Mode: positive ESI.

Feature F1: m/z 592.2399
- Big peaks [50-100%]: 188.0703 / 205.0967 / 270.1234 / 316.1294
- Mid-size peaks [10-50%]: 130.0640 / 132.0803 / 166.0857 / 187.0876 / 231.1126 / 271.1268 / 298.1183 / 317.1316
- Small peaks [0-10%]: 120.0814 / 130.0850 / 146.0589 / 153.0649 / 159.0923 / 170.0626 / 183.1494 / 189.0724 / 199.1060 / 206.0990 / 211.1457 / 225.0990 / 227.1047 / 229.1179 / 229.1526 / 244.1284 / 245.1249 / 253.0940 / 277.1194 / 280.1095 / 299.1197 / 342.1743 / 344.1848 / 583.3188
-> Best ion formula, uncertain: C30H34N5O8+. Eluted at 5.6 min.
Peak assignments: 130.0640 = C9H8N+ | 130.0850 = C6H12NO2+ | 132.0803 = C9H10N+ | 153.0649 = C7H9N2O2+ | 166.0857 = C9H12NO2+ | 188.0703 = C11H10NO2+ | 205.0967 = C11H13N2O2+ | 231.1126 = C13H15N2O2+ | 244.1284 = C10H18N3O4+ | 270.1234 = C15H16N3O2+
Ranked candidates: 0.06 O=C(O)CCC(NC(=O)C(Cc1c[nH]c2ccccc12)NC(=O)C1CCC(=O)N1)C(=O)NC(Cc1ccccc1)C(=O)O as [M+H]+ (in silico) | 0.04 NC(CCC(=O)O)C(=O)NC(Cc1c[nH]c2ccccc12)C(=O)NC(CCC(=O)O)C(=O)NC(Cc1ccccc1)C(=O)O as [M+H-H2O]+ (in silico) | 0.90 something else

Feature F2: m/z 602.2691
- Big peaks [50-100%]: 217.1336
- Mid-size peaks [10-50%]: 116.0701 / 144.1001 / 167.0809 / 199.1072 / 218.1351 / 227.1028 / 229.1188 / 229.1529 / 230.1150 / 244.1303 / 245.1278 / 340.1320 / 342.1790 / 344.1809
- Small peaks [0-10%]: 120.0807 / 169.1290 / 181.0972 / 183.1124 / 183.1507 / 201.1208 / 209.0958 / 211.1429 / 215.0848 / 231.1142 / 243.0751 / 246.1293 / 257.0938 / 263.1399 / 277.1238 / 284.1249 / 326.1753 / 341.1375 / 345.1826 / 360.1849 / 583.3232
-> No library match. Formula: undetermined. By mass alone: 167.0809 C8H11N2O2+, 120.0807 C8H10N+, 116.0701 C5H10NO2+. Eluted at 5.7 min.

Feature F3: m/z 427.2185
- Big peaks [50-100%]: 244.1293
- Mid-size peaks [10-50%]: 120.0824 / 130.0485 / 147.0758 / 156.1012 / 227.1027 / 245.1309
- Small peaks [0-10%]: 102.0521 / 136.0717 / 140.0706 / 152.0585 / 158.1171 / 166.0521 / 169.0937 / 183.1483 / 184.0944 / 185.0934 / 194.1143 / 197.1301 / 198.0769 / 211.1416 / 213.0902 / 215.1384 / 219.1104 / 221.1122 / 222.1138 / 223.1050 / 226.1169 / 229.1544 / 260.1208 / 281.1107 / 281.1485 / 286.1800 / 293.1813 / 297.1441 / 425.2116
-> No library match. Formula: undetermined. By mass alone: 158.1171 C8H16NO2+, 156.1012 C8H14NO2+, 147.0758 C5H11N2O3+, 140.0706 C7H10NO2+. Eluted at 5.6 min.

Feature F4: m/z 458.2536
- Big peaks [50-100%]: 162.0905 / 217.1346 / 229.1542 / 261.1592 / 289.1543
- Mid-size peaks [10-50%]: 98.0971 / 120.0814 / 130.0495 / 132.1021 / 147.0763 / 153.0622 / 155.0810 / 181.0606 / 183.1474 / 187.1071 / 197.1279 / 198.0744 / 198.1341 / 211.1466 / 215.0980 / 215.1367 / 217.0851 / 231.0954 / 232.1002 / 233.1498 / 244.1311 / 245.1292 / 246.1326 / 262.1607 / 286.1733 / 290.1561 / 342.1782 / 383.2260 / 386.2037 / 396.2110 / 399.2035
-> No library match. Formula: undetermined. By mass alone: 155.0810 C7H11N2O2+, 130.0495 C5H8NO3+. Eluted at 5.5 min.

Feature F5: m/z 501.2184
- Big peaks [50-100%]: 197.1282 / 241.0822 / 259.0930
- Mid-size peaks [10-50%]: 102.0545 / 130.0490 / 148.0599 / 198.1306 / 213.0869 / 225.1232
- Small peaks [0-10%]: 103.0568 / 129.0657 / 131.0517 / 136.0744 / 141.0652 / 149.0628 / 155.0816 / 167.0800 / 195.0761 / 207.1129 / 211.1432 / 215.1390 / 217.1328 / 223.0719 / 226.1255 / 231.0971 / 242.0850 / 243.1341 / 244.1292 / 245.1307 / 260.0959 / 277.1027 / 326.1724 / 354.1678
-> Likely formula C21H32N4O10 ([M+H]+, ion C21H33N4O10+). Class: Polypeptides. Eluted at 5.3 min.
Peak assignments: 102.0545 = C4H8NO2+ | 129.0657 = C5H9N2O2+ | 130.0490 = C5H8NO3+ | 148.0599 = C5H10NO4+ | 195.0761 = C9H11N2O3+ | 197.1282 = C10H17N2O2+ | 213.0869 = C9H13N2O4+ | 225.1232 = C11H17N2O3+ | 259.0930 = C13H13N3O3+•
Ranked candidates for C21H32N4O10 [M+H]+: 0.08 CC(C)CC(NC(=O)C1CCC(=O)N1)C(=O)NC(CCC(=O)O)C(=O)NC(CCC(=O)O)C(=O)O (in silico) | 0.07 CCC(C)C(NC(=O)C1CCC(=O)N1)C(=O)NC(CCC(=O)O)C(=O)NC(CCC(=O)O)C(=O)O (in silico) | 0.85 something else

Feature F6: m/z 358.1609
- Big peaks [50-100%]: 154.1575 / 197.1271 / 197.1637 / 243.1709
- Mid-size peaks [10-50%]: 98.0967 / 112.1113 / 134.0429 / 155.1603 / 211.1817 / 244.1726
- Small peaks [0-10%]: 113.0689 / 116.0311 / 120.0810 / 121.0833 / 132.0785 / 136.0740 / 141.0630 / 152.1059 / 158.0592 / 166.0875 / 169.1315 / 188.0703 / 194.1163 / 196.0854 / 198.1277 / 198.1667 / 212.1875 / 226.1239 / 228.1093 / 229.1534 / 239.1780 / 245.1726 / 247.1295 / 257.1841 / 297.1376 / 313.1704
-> Likely formula C15H23N3O7 ([M+H]+, ion C15H24N3O7+). A better scan would help confirm this. Eluted at 5.6 min.
Peak assignments: 98.0967 = C6H12N+ | 112.1113 = C7H14N+ | 120.0810 = C8H10N+ | 152.1059 = C9H14NO+ | 154.1575 = C10H20N+ | 188.0703 = C11H10NO2+ | 194.1163 = C11H16NO2+ | 196.0854 = C12H10N3+ | 197.1271 = C10H17N2O2+ | 197.1637 = C11H21N2O+ | 229.1534 = C11H21N2O3+

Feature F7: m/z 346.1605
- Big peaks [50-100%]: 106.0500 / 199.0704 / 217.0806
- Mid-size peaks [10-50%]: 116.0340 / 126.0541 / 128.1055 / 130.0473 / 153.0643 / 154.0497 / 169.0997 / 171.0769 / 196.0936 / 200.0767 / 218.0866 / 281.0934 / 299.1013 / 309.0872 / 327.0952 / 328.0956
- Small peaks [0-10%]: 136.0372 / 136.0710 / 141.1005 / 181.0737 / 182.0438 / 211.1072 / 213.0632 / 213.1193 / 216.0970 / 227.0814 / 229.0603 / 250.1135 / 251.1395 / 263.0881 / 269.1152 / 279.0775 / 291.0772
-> Best ion formula, uncertain: C14H24N3O7+. Eluted at 5.5 min.
Peak assignments: 106.0500 = C3H8NO3+ | 116.0340 = C4H6NO3+ | 126.0541 = C6H8NO2+ | 128.1055 = C7H14NO+ | 136.0710 = C3H10N3O3+ | 153.0643 = C7H9N2O2+ | 154.0497 = C7H8NO3+ | 169.0997 = C13H13+ | 182.0438 = C8H8NO4+ | 199.0704 = C8H11N2O4+ | 211.1072 = C10H15N2O3+ | 216.0970 = C8H14N3O4+ | 217.0806 = C8H13N2O5+ | 227.0814 = C13H11N2O2+ | 229.0603 = C12H9N2O3+

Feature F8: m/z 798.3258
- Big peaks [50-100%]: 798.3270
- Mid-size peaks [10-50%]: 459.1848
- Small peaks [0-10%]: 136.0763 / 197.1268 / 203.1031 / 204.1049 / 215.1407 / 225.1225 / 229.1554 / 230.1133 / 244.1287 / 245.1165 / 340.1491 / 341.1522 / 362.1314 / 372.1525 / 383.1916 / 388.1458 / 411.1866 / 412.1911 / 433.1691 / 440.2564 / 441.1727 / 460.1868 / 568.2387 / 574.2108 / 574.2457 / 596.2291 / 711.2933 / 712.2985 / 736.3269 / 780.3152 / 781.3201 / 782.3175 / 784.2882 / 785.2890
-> Best ion formula, uncertain: C35H49N7NaO13+. Eluted at 5.7 min.
Peak assignments: 197.1268 = C10H17N2O2+ | 225.1225 = C11H17N2O3+ | 229.1554 = C14H22NaO+ | 245.1165 = C15H17O3+ | 736.3269 = C34H47N7NaO10+ | 780.3152 = C35H47N7NaO12+ | 781.3201 = C35H48N7NaO12+• | 798.3270 = C35H49N7NaO13+ (precursor)

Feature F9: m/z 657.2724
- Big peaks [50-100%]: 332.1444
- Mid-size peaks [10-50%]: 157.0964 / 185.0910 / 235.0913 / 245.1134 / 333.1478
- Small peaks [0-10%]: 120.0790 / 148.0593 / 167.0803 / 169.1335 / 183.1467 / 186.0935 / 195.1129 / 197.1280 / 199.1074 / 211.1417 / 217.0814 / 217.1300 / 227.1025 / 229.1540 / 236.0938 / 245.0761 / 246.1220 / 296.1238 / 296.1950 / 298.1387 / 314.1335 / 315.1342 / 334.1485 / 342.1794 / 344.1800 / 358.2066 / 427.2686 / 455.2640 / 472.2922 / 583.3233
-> Likely formula C27H40N6O13 ([M+H]+, ion C27H41N6O13+). Eluted at 5.3 min.
Peak assignments: 157.0964 = C7H13N2O2+ | 185.0910 = C8H13N2O3+ | 197.1280 = C10H17N2O2+ | 235.0913 = C8H15N2O6+ | 245.1134 = C11H13N6O+ | 314.1335 = C13H20N3O6+ | 332.1444 = C13H22N3O7+ | 342.1794 = C19H24N3O3+ | 455.2640 = C25H35N4O4+

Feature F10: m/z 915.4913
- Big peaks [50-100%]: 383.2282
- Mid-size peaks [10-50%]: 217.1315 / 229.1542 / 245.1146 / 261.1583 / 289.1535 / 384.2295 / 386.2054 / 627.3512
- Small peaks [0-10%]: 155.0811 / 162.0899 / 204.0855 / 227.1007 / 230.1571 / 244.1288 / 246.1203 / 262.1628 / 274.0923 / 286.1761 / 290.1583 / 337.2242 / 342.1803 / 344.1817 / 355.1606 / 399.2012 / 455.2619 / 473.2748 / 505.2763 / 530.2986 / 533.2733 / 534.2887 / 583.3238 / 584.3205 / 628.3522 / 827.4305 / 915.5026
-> Best ion formula, uncertain: C48H67N8O10+. A better scan would help confirm this. Eluted at 5.5 min.
Peak assignments: 204.0855 = C8H14NO5+ | 217.1315 = C11H15N5+• | 227.1007 = C10H15N2O4+ | 229.1542 = C11H21N2O3+ | 245.1146 = C13H15N3O2+• | 261.1583 = C15H21N2O2+ | 274.0923 = C12H12N5O3+ | 289.1535 = C16H21N2O3+ | 342.1803 = C19H24N3O3+ | 344.1817 = C16H22N7O2+ | 915.5026 = C48H67N8O10+ (precursor)

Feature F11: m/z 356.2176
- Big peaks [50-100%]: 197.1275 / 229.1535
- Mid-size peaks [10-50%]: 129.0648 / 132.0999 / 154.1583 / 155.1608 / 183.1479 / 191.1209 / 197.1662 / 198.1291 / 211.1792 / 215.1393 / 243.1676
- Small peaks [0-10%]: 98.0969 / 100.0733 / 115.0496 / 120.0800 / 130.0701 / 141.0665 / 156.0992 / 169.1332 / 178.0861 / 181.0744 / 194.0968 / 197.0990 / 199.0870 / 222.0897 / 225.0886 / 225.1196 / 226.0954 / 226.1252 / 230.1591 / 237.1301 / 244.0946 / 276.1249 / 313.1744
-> Likely formula C17H29N3O5 ([M+H]+, ion C17H30N3O5+). Eluted at 5.6 min.
Peak assignments: 98.0969 = C6H12N+ | 115.0496 = C4H7N2O2+ | 120.0800 = C8H10N+ | 129.0648 = C5H9N2O2+ | 154.1583 = C10H20N+ | 169.1332 = C9H17N2O+ | 178.0861 = C10H12NO2+ | 181.0744 = C12H9N2+ | 183.1479 = C10H19N2O+ | 197.1275 = C10H17N2O2+ | 211.1792 = C12H23N2O+ | 229.1535 = C11H21N2O3+ | 313.1744 = C15H25N2O5+

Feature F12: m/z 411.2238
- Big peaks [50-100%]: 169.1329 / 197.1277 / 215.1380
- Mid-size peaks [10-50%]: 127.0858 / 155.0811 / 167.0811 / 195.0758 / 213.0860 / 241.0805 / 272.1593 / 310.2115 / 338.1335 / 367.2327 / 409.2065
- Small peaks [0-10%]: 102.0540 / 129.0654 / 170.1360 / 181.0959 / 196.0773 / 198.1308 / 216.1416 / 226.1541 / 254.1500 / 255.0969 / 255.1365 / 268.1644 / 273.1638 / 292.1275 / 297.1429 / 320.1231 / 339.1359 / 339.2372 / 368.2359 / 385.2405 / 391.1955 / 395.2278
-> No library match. Formula candidates: C19H31N4O6+ (score 0.13, explains 91%). Precursor loses CO2 to 367.2327. By mass alone: 169.1329 C9H17N2O+, 167.0811 C8H11N2O2+, 155.0811 C7H11N2O2+, 102.0540 C4H8NO2+. Eluted at 5.5 min.

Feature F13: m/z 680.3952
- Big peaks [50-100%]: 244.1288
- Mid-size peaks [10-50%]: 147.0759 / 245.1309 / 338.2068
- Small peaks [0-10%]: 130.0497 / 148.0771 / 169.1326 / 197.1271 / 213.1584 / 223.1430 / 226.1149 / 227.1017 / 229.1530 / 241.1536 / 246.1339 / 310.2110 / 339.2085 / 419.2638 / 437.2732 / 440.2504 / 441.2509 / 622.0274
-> Likely formula C32H53N7O9 ([M+H]+, ion C32H54N7O9+). Eluted at 5.7 min.
Peak assignments: 147.0759 = C5H11N2O3+ | 169.1326 = C9H17N2O+ | 197.1271 = C10H17N2O2+ | 227.1017 = C10H15N2O4+ | 241.1536 = C12H21N2O3+

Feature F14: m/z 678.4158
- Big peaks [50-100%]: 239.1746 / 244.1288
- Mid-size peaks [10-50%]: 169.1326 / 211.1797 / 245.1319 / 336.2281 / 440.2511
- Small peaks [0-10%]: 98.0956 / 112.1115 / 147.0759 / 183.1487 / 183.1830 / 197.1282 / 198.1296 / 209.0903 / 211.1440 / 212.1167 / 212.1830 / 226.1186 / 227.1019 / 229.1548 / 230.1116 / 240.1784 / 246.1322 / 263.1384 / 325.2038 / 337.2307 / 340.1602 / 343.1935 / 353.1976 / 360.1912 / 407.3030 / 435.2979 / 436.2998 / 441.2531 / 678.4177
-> Best ion formula, uncertain: C33H56N7O8+. Eluted at 5.3 min.
Peak assignments: 112.1115 = C7H14N+ | 147.0759 = C5H11N2O3+ | 169.1326 = C9H17N2O+ | 197.1282 = C10H17N2O2+ | 211.1797 = C12H23N2O+ | 239.1746 = C13H23N2O2+ | 435.2979 = C28H39N2O2+ | 678.4177 = C33H56N7O8+ (precursor)

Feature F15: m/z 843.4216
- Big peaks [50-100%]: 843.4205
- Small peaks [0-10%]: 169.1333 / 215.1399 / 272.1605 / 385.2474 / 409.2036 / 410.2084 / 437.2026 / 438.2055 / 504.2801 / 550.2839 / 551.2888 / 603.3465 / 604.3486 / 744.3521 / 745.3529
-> Likely formula C38H60N8O12 ([M+Na]+, ion C38H60N8NaO12+). This ion alone may not settle the call. Eluted at 5.5 min.
Peak assignments: 169.1333 = C9H17N2O+ | 215.1399 = C13H20NaO+ | 843.4205 = C38H60N8NaO12+ (precursor)

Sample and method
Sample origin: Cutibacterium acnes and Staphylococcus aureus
MS platform: maXis
Extract: methanol-water (4:1)
Treatment: coculture
Strain: KPA171202 and JE2
Material: culture supernatant
Time: day 9
Medium: BHI broth, anaerobic
Title: C.acnes and S.aureus BHI coculture
Tags: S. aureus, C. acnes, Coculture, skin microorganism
